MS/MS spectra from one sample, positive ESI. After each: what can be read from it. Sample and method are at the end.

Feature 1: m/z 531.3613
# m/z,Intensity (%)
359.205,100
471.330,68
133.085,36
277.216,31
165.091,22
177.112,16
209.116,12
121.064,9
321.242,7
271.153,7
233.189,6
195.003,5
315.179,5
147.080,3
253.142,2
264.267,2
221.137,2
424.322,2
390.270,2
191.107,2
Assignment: Ion formula probably C27H51N2O8+. RT = 789 s.
Peak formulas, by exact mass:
- 121.064 C8H9O+
- 165.091 C10H13O2+
- 209.116 C12H17O3+
- 233.189 C16H25O+
- 271.153 C14H23O5+
- 277.216 C18H29O2+
- 315.179 C16H27O6+
- 321.242 C20H33O3+
- 359.205 C18H31O7+
- 471.330 C26H47O7+
Ranked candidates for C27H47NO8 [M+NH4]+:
- CC(C)(C)CC(C)(C)c1ccc(OCCOCCOCCOCCOCCOCCOC(N)=O)cc1 (in silico), p=20%
- none of these, p=80%

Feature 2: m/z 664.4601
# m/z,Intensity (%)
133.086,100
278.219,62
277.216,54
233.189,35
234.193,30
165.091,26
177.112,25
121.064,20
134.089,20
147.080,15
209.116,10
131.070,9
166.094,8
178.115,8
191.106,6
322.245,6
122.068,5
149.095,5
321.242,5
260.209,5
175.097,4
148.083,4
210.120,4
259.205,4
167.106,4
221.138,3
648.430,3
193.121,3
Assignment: Tentatively Oxtoxynol-10, CC(C)(C)CC(C)(C)c1ccc(OCCOCCOCCOCCOCCOCCOCCOCCOCCOCCO)cc1 or a related isomer (C34H62O11, [M+NH4]+). RT = 791 s.
Peak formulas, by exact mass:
- 121.064 C8H9O+
- 131.070 C6H11O3+
- 133.086 C6H13O3+
- 147.080 C10H11O+
- 149.095 C10H13O+
- 165.091 C10H13O2+
- 175.097 C8H15O4+
- 177.112 C8H17O4+
- 191.106 C12H15O2+
- 209.116 C12H17O3+
- 233.189 C16H25O+
- 277.216 C18H29O2+
- 321.242 C20H33O3+
Ranked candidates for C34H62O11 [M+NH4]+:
- Oxtoxynol-10, CC(C)(C)CC(C)(C)c1ccc(OCCOCCOCCOCCOCCOCCOCCOCCOCCOCCO)cc1, p=36%
- CCCCCCCCc1ccc(OCCOCCOCCOCCOCCOCCOCCOCCOCCOCCO)cc1, p=8%
- CCCCCC(C)(C)c1ccc(OCCOCCOCCOCCOCCOCCOCCOCCOCCOCCO)cc1, p=5%
- none of these, p=51%

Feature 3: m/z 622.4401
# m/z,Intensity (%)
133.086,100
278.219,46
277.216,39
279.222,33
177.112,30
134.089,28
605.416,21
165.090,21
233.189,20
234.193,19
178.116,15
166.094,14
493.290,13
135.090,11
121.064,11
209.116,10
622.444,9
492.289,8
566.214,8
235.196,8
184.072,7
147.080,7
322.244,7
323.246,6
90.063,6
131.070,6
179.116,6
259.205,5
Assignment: Mass differences fit NH3 to 605.416. Candidate ion formulas, none certain: C34H60N3O7+ 0.76. Under C34H60N3O7+: fragment formulas: 605.416 C34H57N2O7+, 493.290 C26H41N2O7+, 323.246 C22H31N2+, 277.216 C18H29O2+, 259.205 C18H27O+, 233.189 C16H25O+, 209.116 C12H17O3+, 165.090 C10H13O2+, 147.080 C10H11O+, 131.070 C6H11O3+, 121.064 C8H9O+. RT = 792 s

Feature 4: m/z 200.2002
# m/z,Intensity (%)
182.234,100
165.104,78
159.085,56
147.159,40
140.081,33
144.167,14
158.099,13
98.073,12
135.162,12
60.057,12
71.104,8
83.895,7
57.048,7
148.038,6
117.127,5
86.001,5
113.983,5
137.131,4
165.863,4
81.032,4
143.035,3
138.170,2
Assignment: Ion formula probably C12H26NO+. Much of the strong signal is not assigned to this ion. RT = 796 s

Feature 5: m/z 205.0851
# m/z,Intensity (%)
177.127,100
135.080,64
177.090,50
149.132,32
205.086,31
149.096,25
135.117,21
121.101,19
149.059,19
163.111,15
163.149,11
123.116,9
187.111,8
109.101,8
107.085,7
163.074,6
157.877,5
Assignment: Ion formula probably C12H13O3+. RT = 799 s

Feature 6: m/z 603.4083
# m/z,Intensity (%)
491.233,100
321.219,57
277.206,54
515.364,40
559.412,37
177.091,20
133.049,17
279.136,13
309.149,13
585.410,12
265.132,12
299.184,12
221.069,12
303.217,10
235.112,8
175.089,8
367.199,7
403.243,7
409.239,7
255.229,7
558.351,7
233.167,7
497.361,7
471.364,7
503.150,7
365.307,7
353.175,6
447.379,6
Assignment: Ion formula probably C32H59O10+. This scan alone may not settle the call. Much of the strong signal is not assigned to this ion. RT = 800 s

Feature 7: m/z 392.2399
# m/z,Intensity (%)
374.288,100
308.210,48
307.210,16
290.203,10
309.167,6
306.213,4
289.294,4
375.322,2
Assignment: Ion formula probably C22H34NO5+. This scan alone may not settle the call. Much of the strong signal is not assigned to this ion. RT = 802 s

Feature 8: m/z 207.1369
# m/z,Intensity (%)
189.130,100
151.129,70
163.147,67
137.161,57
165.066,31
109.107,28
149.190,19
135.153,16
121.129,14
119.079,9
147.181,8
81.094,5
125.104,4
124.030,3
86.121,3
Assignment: Ion formula probably C13H19O2+. Much of the strong signal is not assigned to this ion. RT = 803 s

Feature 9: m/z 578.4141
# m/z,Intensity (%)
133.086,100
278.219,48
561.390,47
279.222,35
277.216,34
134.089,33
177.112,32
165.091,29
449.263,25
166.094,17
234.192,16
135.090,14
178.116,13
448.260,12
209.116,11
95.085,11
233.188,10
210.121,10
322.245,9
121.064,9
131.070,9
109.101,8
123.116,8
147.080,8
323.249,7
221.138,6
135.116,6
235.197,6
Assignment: Ion formula probably C30H58NO9+. The selected precursor is its M+2 isotope peak. RT = 805 s

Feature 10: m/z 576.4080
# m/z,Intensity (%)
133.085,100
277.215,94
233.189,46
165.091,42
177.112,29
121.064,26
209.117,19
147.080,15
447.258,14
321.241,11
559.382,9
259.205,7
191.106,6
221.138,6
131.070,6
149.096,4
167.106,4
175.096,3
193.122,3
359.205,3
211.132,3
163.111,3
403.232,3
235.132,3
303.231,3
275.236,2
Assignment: [M+NH4]+ of C30H54O9; best candidate, uncertain: Anapoe-X-114, CC(C)(C)CC(C)(C)c1ccc(OCCOCCOCCOCCOCCOCCOCCOCCO)cc1. RT = 810 s.
Peak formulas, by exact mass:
- 121.064 C8H9O+
- 131.070 C6H11O3+
- 133.085 C6H13O3+
- 147.080 C10H11O+
- 165.091 C10H13O2+
- 177.112 C8H17O4+
- 191.106 C12H15O2+
- 209.117 C12H17O3+
- 221.138 C10H21O5+
- 233.189 C16H25O+
- 259.205 C18H27O+
- 277.215 C18H29O2+
- 447.258 C22H39O9+
- 559.382 C30H55O9+
Ranked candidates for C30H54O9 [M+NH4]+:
- Anapoe-X-114, CC(C)(C)CC(C)(C)c1ccc(OCCOCCOCCOCCOCCOCCOCCOCCO)cc1, p=61%
- none of these, p=39%

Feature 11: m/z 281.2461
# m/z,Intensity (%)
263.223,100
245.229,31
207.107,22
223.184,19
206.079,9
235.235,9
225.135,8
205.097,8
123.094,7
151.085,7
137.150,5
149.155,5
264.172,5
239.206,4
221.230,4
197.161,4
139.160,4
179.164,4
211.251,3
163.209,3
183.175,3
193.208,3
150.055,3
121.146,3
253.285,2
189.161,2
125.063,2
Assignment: Composition C18H33O2+; not identified further. This scan alone may not settle the call. Much of the strong signal is not assigned to this ion. RT = 815 s

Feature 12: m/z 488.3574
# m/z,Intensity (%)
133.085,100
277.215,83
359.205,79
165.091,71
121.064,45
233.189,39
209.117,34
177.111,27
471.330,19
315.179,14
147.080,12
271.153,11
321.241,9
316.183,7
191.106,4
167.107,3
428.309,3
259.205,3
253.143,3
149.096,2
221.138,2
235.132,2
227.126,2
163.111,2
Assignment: Likely CC(C)(C)CC(C)(C)c1ccc(OCCOCCOCCOCCOCCOCCO)cc1 (C26H46O7, [M+NH4]+). Likely class: Benzene and substituted derivatives. RT = 818 s.
Peak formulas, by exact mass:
- 121.064 C8H9O+
- 147.080 C10H11O+
- 165.091 C10H13O2+
- 191.106 C12H15O2+
- 209.117 C12H17O3+
- 233.189 C16H25O+ from *CCOc1ccc(C(C)(C)CC(C)(C)C)cc1
- 271.153 C14H23O5+
- 315.179 C16H27O6+
- 359.205 C18H31O7+ from *c1ccc(OCCOCCOCCOCCOCCOCCO)cc1
- 471.330 C26H47O7+
Ranked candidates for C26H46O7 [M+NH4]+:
- CC(C)(C)CC(C)(C)c1ccc(OCCOCCOCCOCCOCCOCCO)cc1, p=73%
- none of these, p=27%

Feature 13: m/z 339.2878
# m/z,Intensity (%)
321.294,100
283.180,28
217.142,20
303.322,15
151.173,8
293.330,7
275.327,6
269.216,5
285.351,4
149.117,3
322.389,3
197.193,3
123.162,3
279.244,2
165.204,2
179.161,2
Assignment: Composition C21H39O3+; not identified further. This scan alone may not settle the call. Much of the strong signal is not assigned to this ion. RT = 821 s

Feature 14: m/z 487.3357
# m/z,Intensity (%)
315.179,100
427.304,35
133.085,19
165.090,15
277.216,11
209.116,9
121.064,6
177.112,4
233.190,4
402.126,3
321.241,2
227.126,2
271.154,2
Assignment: Small ions: 133.085 C6H13O3+, 121.064 C8H9O+. Commonly read as 133.085 (polyethylene glycol unit), though other structures fit. Candidate ion formulas, none certain: C25H47N2O7+ 0.39. RT = 824 s

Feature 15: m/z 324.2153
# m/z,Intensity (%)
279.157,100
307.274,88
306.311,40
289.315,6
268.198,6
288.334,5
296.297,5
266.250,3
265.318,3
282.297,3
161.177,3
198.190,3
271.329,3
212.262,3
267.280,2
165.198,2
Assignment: Ion formula probably C18H30NO4+. RT = 825 s

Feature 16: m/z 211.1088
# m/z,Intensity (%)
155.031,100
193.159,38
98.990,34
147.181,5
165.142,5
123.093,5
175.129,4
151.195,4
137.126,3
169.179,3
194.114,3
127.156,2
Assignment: Ion formula probably C8H20O4P+. This scan alone may not settle the call. Much of the strong signal is not assigned to this ion. RT = 826 s

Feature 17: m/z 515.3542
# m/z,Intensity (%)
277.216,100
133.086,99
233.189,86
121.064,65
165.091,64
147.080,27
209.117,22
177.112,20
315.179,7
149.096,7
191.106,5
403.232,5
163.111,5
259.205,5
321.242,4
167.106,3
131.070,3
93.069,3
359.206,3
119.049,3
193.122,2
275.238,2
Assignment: [M+H]+ of C28H50O8; best candidate, uncertain: CC(C)(C)CC(C)(C)c1ccc(OCCOCCOCCOCCOCCOCCOCCO)cc1. RT = 827 s.
Peak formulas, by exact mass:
- 121.064 C8H9O+
- 147.080 C10H11O+
- 149.096 C10H13O+
- 163.111 C11H15O+
- 165.091 C10H13O2+
- 191.106 C12H15O2+
- 209.117 C12H17O3+
- 233.189 C16H25O+
- 259.205 C18H27O+
- 277.216 C18H29O2+
- 315.179 C16H27O6+
- 403.232 C20H35O8+
Ranked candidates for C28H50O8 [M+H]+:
- CC(C)(C)CC(C)(C)c1ccc(OCCOCCOCCOCCOCCOCCOCCO)cc1, p=67%
- CCCCCCCCc1ccc(OCCOCCOCCOCCOCCOCCOCCO)cc1, p=3%
- none of these, p=30%

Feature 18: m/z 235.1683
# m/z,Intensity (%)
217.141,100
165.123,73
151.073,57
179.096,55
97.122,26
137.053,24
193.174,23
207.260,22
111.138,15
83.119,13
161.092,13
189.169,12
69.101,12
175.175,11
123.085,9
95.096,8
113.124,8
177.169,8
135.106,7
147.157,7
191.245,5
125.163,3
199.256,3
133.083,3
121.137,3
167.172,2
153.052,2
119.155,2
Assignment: Composition C15H23O2+; not identified further. This scan alone may not settle the call. Much of the strong signal is not assigned to this ion. RT = 830 s

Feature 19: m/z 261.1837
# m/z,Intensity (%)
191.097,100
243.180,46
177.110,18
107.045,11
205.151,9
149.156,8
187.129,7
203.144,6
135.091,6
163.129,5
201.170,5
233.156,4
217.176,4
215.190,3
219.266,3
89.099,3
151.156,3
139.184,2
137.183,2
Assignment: Composition C17H25O2+; not identified further. This scan alone may not settle the call. Much of the strong signal is not assigned to this ion. RT = 830 s

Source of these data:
Organism: Homo sapiens
Mass spectrometer: LTQ Orbitrap Velos
Preparation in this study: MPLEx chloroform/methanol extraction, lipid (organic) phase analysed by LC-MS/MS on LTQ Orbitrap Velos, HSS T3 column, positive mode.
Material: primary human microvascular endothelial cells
Extract: MPLEx chloroform phase (lipids)
Time: 36 h
Treatment: mock infection
Method: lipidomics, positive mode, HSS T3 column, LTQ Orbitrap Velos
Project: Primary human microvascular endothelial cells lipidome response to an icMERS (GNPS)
Tags: omics, lipidomics, MERS-CoV
